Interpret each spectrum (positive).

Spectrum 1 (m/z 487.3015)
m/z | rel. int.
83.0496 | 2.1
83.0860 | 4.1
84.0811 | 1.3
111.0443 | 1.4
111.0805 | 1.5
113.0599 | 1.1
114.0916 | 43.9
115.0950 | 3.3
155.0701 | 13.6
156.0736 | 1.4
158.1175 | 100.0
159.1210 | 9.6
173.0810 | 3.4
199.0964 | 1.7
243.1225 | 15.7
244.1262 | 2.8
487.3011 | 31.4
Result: Formula candidates: C24H43N2O8+ (86% of fragment height). Eluted at 2.1 min.

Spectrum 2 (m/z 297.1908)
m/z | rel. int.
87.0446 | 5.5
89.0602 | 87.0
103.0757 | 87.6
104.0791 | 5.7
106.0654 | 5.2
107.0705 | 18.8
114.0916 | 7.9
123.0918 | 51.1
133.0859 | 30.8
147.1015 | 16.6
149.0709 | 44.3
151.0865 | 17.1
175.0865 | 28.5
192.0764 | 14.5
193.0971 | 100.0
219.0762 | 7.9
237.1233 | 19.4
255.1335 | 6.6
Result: Ion formula C13H29O7+; adduct and structure open. Some main peaks are unassigned, so the spectrum may be mixed. Eluted at 2.1 min.

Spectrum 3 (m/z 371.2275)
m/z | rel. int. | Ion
87.0455 | 4.3 | 
89.0602 | 100.0 | C4H9O2+
90.0645 | 5.5 | 
99.0454 | 4.7 | 
107.0714 | 2.2 | 
114.0917 | 10.5 | 
123.0919 | 14.2 | 
131.0720 | 1.6 | 
133.0860 | 68.6 | C6H13O3+
134.0912 | 4.5 | 
149.0729 | 5.6 | 
151.0877 | 1.4 | 
158.1179 | 9.6 | 
167.1196 | 1.9 | 
177.1120 | 16.4 | C8H17O4+
181.0996 | 1.2 | 
327.2056 | 1.3 | 
371.2288 | 6.6 | precursor
Result: [M+H]+ of C16H34O9; a weak lead is Octaethylene glycol, OCCOCCOCCOCCOCCOCCOCCOCCO or something close to it. This ion alone may not settle the call. Estimated probability 0.51. Eluted at 2.1 min.

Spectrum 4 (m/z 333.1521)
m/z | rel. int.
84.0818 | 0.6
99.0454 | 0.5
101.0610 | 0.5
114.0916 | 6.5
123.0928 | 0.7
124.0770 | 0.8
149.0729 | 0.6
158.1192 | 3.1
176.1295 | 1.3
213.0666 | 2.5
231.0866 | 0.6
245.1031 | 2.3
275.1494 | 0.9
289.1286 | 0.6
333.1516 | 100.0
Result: Tentative composition C13H26NaO8+. Eluted at 2.1 min.

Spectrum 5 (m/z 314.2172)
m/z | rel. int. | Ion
89.0602 | 43.8 | C4H9O2+
103.0757 | 66.8 | C5H11O2+
104.0790 | 4.3 | 
106.0654 | 4.1 | 
108.0684 | 4.7 | 
122.0840 | 3.5 | 
123.0918 | 100.0 | 
124.0953 | 7.7 | 
133.0859 | 30.2 | C6H13O3+
139.0865 | 4.1 | 
147.1015 | 19.2 | C7H15O3+
149.0709 | 15.4 | 
167.1177 | 18.4 | 
175.0865 | 6.0 | 
177.1120 | 8.2 | 
193.0971 | 15.2 | 
297.1904 | 30.2 | C13H29O7+ (loss of NH3)
298.1940 | 5.3 | 
Result: Likely formula C13H28O7 ([M+NH4]+, ion C13H32NO7+). Estimated probability 0.98. Eluted at 2.2 min.
Structure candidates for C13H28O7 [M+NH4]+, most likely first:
- hexaethylene glycol monomethyl ether, COCCOCCOCCOCCOCCOCCO: 50%
- other: 50%

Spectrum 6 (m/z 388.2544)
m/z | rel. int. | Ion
87.0446 | 4.5 | C4H7O2+
89.0602 | 100.0 | C4H9O2+ (piece *CCOCCO)
90.0635 | 4.5 | 
107.0704 | 2.3 | 
111.0446 | 1.9 | 
114.0917 | 2.1 | 
133.0859 | 69.3 | C6H13O3+ (piece *CCOCCOCCO)
134.0893 | 5.3 | 
155.0702 | 11.3 | 
173.0809 | 4.4 | C8H13O4+
177.1120 | 18.5 | C8H17O4+ (piece *CCOCCOCCOCCO)
178.1157 | 2.1 | 
195.1226 | 3.2 | 
217.1066 | 2.2 | 
283.1741 | 3.1 | 
327.2023 | 3.2 | 
371.2274 | 23.9 | C16H35O9+ (loss of NH3)
372.2310 | 6.5 | 
Result: [M+NH4]+ of C16H34O9, probably Octaethylene glycol, OCCOCCOCCOCCOCCOCCOCCOCCO. Class: Organooxygen compounds. Estimated probability 0.89. Eluted at 2.2 min.
Structure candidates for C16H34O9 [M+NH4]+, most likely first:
- Octaethylene glycol, OCCOCCOCCOCCOCCOCCOCCOCCO: 89%
- other: 11%

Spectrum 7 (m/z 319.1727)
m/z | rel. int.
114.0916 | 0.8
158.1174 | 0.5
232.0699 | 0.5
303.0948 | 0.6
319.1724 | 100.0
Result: Tentative composition C13H28NaO7+. This ion alone may not settle the call. Eluted at 2.2 min.

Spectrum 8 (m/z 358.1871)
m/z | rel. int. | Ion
103.0758 | 3.3 | 
114.0915 | 7.2 | C6H12NO+
122.0839 | 13.6 | C7H10N2+•
123.0918 | 61.6 | C7H11N2+
124.0954 | 2.9 | 
149.0709 | 41.8 | C8H9N2O+
149.1072 | 12.8 | C9H13N2+
150.0749 | 4.2 | 
158.1174 | 4.7 | C8H16NO2+
166.0974 | 24.9 | C8H12N3O+
167.1177 | 100.0 | C9H15N2O+
168.1215 | 12.2 | 
175.0863 | 10.0 | C10H11N2O+
193.0969 | 20.4 | C10H13N2O2+
194.1001 | 3.6 | 
314.1604 | 9.1 | C16H20N5O2+ (loss of C2H4O)
315.1825 | 5.9 | C17H23N4O2+ (loss of HNCO)
358.1868 | 14.1 | precursor
Result: Likely formula C18H23N5O3 ([M+H]+, ion C18H24N5O3+). Estimated probability 0.87. Eluted at 2.2 min.

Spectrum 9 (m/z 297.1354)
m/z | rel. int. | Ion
89.0602 | 12.5 | 
103.0756 | 6.8 | C5H11O2+
107.0705 | 8.9 | 
114.0915 | 23.5 | C6H12NO+
123.0918 | 21.8 | C7H11N2+
149.0709 | 100.0 | C8H9N2O+
150.0745 | 7.7 | 
155.0701 | 14.3 | 
158.1174 | 13.9 | 
167.1065 | 7.7 | 
173.0807 | 23.1 | 
192.0766 | 27.5 | C9H10N3O2+
193.0967 | 8.1 | C10H13N2O2+
217.1069 | 10.6 | 
219.0762 | 10.3 | 
236.1027 | 7.8 | 
255.1337 | 9.0 | 
261.1324 | 15.9 | 
Result: Tentative composition C16H17N4O2+. This ion alone may not settle the call. Estimated probability 0.51. Eluted at 2.2 min.

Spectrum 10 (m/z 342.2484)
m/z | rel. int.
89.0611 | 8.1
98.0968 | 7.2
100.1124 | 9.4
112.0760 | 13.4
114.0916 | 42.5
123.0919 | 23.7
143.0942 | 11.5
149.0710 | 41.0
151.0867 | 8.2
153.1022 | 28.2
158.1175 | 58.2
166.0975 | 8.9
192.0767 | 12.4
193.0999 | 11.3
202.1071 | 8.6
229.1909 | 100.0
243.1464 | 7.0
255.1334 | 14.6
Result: Tentative composition C15H36NO7+. This scan alone may not settle the call. Some main peaks are unassigned, so the spectrum may be mixed. Eluted at 2.2 min.

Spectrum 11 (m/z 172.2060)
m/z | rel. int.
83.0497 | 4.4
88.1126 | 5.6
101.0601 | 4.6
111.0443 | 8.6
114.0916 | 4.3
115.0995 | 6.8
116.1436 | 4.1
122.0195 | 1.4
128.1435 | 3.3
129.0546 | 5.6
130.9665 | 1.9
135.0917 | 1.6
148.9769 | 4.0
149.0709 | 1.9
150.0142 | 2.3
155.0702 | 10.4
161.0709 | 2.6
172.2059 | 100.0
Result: Likely formula C11H25N ([M+H]+, ion C11H26N+). Eluted at 2.2 min.

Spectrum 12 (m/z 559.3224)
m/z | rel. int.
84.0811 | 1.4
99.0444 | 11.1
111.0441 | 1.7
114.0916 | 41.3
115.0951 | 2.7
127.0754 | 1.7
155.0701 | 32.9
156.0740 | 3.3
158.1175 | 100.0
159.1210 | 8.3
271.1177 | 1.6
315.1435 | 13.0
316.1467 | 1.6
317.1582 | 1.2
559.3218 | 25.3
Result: Formula candidates: C27H47N2O10+ (85% of fragment height). Eluted at 2.2 min.

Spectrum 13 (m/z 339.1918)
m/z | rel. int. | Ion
111.0442 | 15.2 | C6H7O2+
114.0916 | 18.2 | C6H12NO+
123.0918 | 65.0 | C7H11N2+
149.0709 | 80.9 | C8H9N2O+
155.0701 | 29.1 | 
158.1175 | 23.7 | C8H16NO2+
167.1178 | 7.6 | C9H15N2O+
173.0810 | 19.9 | C8H13O4+
175.0890 | 30.9 | 
187.1228 | 7.4 | C12H15N2+
193.0971 | 56.6 | C10H13N2O2+
205.1333 | 28.0 | C12H17N2O+
215.1177 | 97.3 | 
216.1212 | 18.0 | 
217.1067 | 10.8 | C10H17O5+
233.1282 | 100.0 | C13H17N2O2+
234.1317 | 16.3 | 
339.1919 | 22.6 | precursor
Result: Likely formula C17H26N2O5 ([M+H]+, ion C17H27N2O5+). Estimated probability 0.79. Eluted at 2.2 min.

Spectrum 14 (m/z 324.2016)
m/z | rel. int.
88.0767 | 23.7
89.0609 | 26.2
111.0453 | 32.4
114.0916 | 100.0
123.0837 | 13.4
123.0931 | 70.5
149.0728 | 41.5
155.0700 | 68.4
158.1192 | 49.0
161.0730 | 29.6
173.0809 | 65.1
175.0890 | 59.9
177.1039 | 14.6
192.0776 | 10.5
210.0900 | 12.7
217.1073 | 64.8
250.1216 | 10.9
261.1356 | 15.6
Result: Ion formula C14H30NO7+; adduct and structure open. Eluted at 2.3 min.

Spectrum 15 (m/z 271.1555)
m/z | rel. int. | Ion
106.0667 | 7.0 | 
108.0697 | 6.2 | 
114.0916 | 44.9 | C6H12NO+
115.0961 | 3.9 | 
123.0431 | 1.4 | 
123.0918 | 100.0 | C7H11N2+
124.0758 | 5.2 | C7H10NO+
124.0952 | 8.9 | 
149.0604 | 1.5 | 
149.0728 | 11.2 | 
156.1766 | 2.9 | 
158.1176 | 8.4 | 
170.1559 | 3.3 | 
197.0815 | 2.9 | 
245.1875 | 1.8 | 
254.1327 | 5.4 | 
256.1469 | 1.3 | 
271.1547 | 12.6 | precursor
Result: Likely formula C15H18N4O ([M+H]+, ion C15H19N4O+). Class: Benzene and substituted derivatives. Estimated probability 0.79. Eluted at 2.3 min.
Structure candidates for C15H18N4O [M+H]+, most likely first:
- 1,3-bis(3-amino-4-methylphenyl)urea, Cc1ccc(NC(=O)Nc2ccc(C)c(N)c2)cc1N: 16%
- 1,3-bis(5-amino-2-methylphenyl)urea, Cc1ccc(N)cc1NC(=O)Nc1cc(N)ccc1C: 14%
- other: 70%

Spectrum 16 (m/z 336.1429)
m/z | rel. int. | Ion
88.0768 | 0.5 | C4H10NO+
103.0764 | 0.6 | C5H11O2+
114.0916 | 6.2 | C6H12NO+
123.0929 | 1.4 | C7H11N2+
123.1178 | 0.5 | C9H15+
145.0755 | 2.3 | C9H9N2+
149.0718 | 0.9 | C8H9N2O+
158.1175 | 3.8 | C8H16NO2+
161.0698 | 0.7 | 
188.0821 | 1.8 | C10H10N3O+
193.0992 | 0.8 | 
199.0517 | 0.5 | 
214.0586 | 13.1 | C9H9N3NaO2+
215.0650 | 2.2 | 
319.1161 | 5.1 | C16H16N4NaO2+ (loss of NH3)
336.1428 | 100.0 | precursor
Result: Likely formula C16H19N5O2 ([M+Na]+, ion C16H19N5NaO2+). Estimated probability 0.88. Eluted at 2.3 min.

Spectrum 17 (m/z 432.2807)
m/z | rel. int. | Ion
83.0496 | 3.0 | 
87.0445 | 6.4 | C4H7O2+
89.0602 | 100.0 | C4H9O2+ (piece *CCOCCO)
90.0634 | 5.1 | 
111.0442 | 6.6 | C6H7O2+
131.0700 | 3.0 | 
133.0859 | 72.2 | C6H13O3+ (piece *CCOCCOCCO)
134.0892 | 4.6 | 
155.0702 | 48.6 | 
173.0808 | 10.0 | C8H13O4+
177.1120 | 22.1 | C8H17O4+ (piece *CCOCCOCCOCCO)
217.1071 | 8.3 | C10H17O5+
221.1381 | 4.2 | C10H21O5+ (piece *CCOCCOCCOCCOCCO)
327.2028 | 3.0 | 
371.2261 | 3.7 | 
389.1810 | 4.6 | 
415.2535 | 19.5 | C18H39O10+ (loss of NH3)
416.2561 | 4.8 | 
Result: [M+NH4]+ of C18H38O10, probably Nonaethylene glycol, OCCOCCOCCOCCOCCOCCOCCOCCOCCO. Class: Organooxygen compounds. Estimated probability 0.84. Eluted at 2.3 min.
Structure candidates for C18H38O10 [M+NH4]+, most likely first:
- Nonaethylene glycol, OCCOCCOCCOCCOCCOCCOCCOCCOCCO: 84%
- other: 16%

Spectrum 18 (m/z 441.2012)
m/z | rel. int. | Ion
114.0915 | 5.4 | C6H12NO+
158.1197 | 0.6 | 
293.1370 | 4.8 | C15H18N4NaO+
294.1429 | 0.5 | 
319.0819 | 1.0 | 
319.1161 | 23.5 | C16H16N4NaO2+
320.1200 | 5.1 | 
396.1364 | 1.2 | 
397.1259 | 0.7 | 
441.2007 | 100.0 | precursor
Result: [M+Na]+ of C23H26N6O2; a weak lead is Cc1ccc(NC(=O)NC(C)c2ccccn2)cc1NC(=O)NC(C)c1ccccn1 or something close to it. Class: Benzene and substituted derivatives. This ion alone may not settle the call. Estimated probability 0.51. Eluted at 2.3 min.

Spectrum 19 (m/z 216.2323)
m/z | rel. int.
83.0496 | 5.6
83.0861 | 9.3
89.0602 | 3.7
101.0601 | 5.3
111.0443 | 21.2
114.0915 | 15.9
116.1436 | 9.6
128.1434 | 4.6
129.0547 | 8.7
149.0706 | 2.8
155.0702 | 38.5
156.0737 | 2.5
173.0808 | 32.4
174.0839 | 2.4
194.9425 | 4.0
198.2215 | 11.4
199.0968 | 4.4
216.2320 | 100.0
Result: Losses from the precursor: H2O to 198.2215. By mass alone: 128.1434 C8H18N+, 116.1436 C7H18N+. Eluted at 2.3 min.

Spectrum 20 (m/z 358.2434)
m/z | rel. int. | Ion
87.0445 | 2.9 | 
89.0602 | 75.4 | C4H9O2+
90.0634 | 4.1 | 
103.0757 | 100.0 | C5H11O2+ (piece *CCOCCOC)
104.0790 | 6.5 | 
123.0917 | 5.5 | 
133.0859 | 53.8 | C6H13O3+
134.0900 | 3.7 | 
147.1015 | 40.0 | C7H15O3+ (piece *CCOCCOCCOC)
148.1047 | 4.2 | 
149.0708 | 6.6 | 
166.0974 | 3.6 | 
167.1177 | 20.3 | 
177.1119 | 16.0 | C8H17O4+
193.0971 | 3.8 | 
297.1904 | 2.5 | 
341.2165 | 34.2 | C15H33O8+ (loss of NH3)
342.2199 | 7.3 | 
Result: [M+NH4]+ of C15H32O8, probably COCCOCCOCCOCCOCCOCCOCCO. Class: Organooxygen compounds. Estimated probability 0.76. Eluted at 2.3 min.
Structure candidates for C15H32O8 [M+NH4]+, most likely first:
- COCCOCCOCCOCCOCCOCCOCCO: 76%
- other: 24%

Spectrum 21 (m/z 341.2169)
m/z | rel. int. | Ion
87.0445 | 6.0 | C4H7O2+
89.0602 | 86.2 | C4H9O2+
90.0634 | 4.4 | 
103.0757 | 100.0 | C5H11O2+
104.0790 | 6.4 | 
107.0706 | 3.1 | 
114.0916 | 3.5 | 
123.0917 | 4.5 | 
133.0859 | 43.0 | C6H13O3+
134.0896 | 3.2 | 
147.1014 | 22.8 | C7H15O3+
148.1048 | 2.4 | 
149.0708 | 9.6 | 
158.1175 | 5.3 | 
175.0863 | 4.3 | 
177.1121 | 7.3 | C8H17O4+
193.0969 | 7.4 | 
229.1908 | 4.2 | 
Result: [M+H]+ of C15H32O8; a weak lead is COCCOCCOCCOCCOCCOCCOCCO or something close to it. Class: Organooxygen compounds. Estimated probability 0.52. Eluted at 2.3 min.
Structure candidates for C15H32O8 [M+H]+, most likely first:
- COCCOCCOCCOCCOCCOCCOCCO: 40%
- other: 60%

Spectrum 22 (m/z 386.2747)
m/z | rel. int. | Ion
87.0445 | 4.8 | C4H7O2+
89.0602 | 82.2 | C4H9O2+
103.0757 | 100.0 | C5H11O2+
104.0789 | 6.5 | 
107.0718 | 4.4 | 
114.0928 | 5.1 | 
133.0859 | 71.5 | C6H13O3+
147.1014 | 52.0 | C7H15O3+
148.1068 | 5.1 | 
149.0709 | 12.0 | 
177.1120 | 21.9 | C8H17O4+
193.0969 | 20.4 | 
239.1489 | 9.0 | C10H23O6+
297.1914 | 4.8 | C13H29O7+ (loss of C4H11NO)
341.1775 | 4.8 | 
341.2165 | 69.0 | C15H33O8+ (loss of C2H7N)
342.2204 | 15.5 | 
386.2747 | 49.1 | precursor
Result: Tentative composition C17H40NO8+. Estimated probability 0.59. Eluted at 2.3 min.

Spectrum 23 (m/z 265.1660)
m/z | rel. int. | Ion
75.1003 | 20.7 | 
84.0458 | 2.7 | 
100.0761 | 49.9 | C5H10NO+
101.0793 | 3.8 | 
102.0553 | 10.8 | C4H8NO2+
103.0757 | 10.1 | C5H11O2+
114.0915 | 6.5 | C6H12NO+
123.0932 | 3.2 | 
149.0709 | 10.8 | C8H9N2O+
167.0814 | 11.2 | C8H11N2O2+ (loss of C5H10N2)
175.0522 | 3.4 | 
184.1330 | 12.9 | C10H18NO2+ (loss of C3H3N3)
192.0766 | 7.0 | C9H10N3O2+ (loss of C4H11N)
220.1113 | 3.4 | 
220.9093 | 3.3 | 
248.1391 | 33.3 | C13H18N3O2+ (loss of NH3)
249.1418 | 5.6 | 
265.1656 | 100.0 | precursor
Result: Likely formula C13H20N4O2 ([M+H]+, ion C13H21N4O2+). Class: Benzene and substituted derivatives. Estimated probability 0.72. Eluted at 2.3 min.

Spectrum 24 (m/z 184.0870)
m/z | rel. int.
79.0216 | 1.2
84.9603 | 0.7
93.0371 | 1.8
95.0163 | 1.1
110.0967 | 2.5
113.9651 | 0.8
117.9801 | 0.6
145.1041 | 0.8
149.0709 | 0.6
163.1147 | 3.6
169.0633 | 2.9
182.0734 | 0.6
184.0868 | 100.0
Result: Reads as inorganic or metal-containing ion. This scan alone may not settle the call. Estimated probability 0.78. Eluted at 2.3 min.

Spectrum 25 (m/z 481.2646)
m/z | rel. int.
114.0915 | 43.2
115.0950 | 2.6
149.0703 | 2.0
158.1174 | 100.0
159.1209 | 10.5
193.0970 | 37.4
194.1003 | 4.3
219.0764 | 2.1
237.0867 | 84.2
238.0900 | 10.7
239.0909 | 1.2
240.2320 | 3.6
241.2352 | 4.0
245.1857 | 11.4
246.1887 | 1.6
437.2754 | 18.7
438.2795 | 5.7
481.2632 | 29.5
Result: Tentative composition C20H42NaO11+. This ion alone may not settle the call. Eluted at 2.4 min.

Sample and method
Organism: Homo sapiens
Instrument: Q Exactive
Study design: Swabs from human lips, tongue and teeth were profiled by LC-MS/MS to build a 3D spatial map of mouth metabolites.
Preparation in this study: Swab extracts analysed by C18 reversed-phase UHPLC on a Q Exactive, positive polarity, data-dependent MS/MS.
Material: mouth swab
Method: C18 RP-UHPLC, Q Exactive, positive mode
Study: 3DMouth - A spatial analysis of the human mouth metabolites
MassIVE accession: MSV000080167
